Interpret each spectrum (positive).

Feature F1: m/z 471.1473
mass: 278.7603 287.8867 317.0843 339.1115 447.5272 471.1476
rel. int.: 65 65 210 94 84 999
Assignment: C19H28NaO12+; most likely C19H28O12 as [M+Na]+. No structure assigned. Retention time: 2.0 min.

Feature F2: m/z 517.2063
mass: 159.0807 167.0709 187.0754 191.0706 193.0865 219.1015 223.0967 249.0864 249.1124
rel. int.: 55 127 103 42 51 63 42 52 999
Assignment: Tentative composition C27H33O10+. Retention time: 2.7 min.
Peaks:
159.0807: C11H11O+
167.0709: C9H11O3+
187.0754: C12H11O2+
191.0706: C11H11O3+
193.0865: C11H13O3+
219.1015: C13H15O3+
223.0967: C12H15O4+
249.1124: C14H17O4+

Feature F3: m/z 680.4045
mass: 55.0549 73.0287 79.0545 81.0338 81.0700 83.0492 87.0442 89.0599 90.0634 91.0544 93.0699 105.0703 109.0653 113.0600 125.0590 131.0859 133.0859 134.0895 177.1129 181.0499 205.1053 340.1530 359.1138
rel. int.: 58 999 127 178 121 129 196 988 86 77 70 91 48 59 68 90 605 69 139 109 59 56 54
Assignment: C29H62NO16+; most likely C29H58O16 as [M+NH4]+. No structure assigned. Likely class: Carboxylic acids and derivatives. Retention time: 3.1 min.
Ranked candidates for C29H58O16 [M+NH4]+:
O=COCCOCCOCCOCCOCCOCCOCCOCCOCCOCCOCCOCCOCCOCCO (in silico) 0.18
O=C(O)CCOCCOCCOCCOCCOCCOCCOCCOCCOCCOCCOCCOCCOCCO 0.07
COC(=O)COCCOCCOCCOCCOCCOCCOCCOCCOCCOCCOCCOCCOCCO 0.04
not listed 0.71
Peaks:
55.0549: C4H7+
73.0287: C3H5O2+
79.0545: C6H7+
81.0338: C5H5O+
81.0700: C6H9+
83.0492: C5H7O+
87.0442: C4H7O2+
89.0599: C4H9O2+
91.0544: C7H7+
93.0699: C7H9+
105.0703: C8H9+
109.0653: C7H9O+
113.0600: C6H9O2+
125.0590: C7H9O2+
131.0859: C10H11+
133.0859: C6H13O3+
177.1129: C8H17O4+
181.0499: C9H9O4+
359.1138: C19H19O7+

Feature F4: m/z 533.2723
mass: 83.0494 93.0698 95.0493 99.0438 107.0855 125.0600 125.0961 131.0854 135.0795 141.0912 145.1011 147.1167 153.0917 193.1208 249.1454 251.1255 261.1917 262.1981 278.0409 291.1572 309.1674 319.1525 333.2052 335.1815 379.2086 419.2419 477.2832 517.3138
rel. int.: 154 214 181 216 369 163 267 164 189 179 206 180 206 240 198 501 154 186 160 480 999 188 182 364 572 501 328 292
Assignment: Tentative composition C24H41N2O11+. Another ion of the same compound would help confirm this. Retention time: 4.0 min.

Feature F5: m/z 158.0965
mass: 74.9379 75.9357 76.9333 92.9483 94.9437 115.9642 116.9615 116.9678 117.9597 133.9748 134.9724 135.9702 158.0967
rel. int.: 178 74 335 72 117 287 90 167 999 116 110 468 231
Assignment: Reads as inorganic or metal-containing ion. Retention time: 10.3 min.

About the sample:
Species: Homo sapiens
MS platform: Q Exactive
Study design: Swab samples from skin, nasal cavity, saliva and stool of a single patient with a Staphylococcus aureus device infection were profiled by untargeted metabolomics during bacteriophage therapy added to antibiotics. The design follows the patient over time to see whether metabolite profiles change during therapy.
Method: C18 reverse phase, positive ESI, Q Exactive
Treatment: bacteriophage therapy with antibiotics
Extract: ethanol-water (1:1)
Time: day 31
Material: skin swab
Clinical group: Staphylococcus aureus device infection
Data set: Bacteriophage
Keywords: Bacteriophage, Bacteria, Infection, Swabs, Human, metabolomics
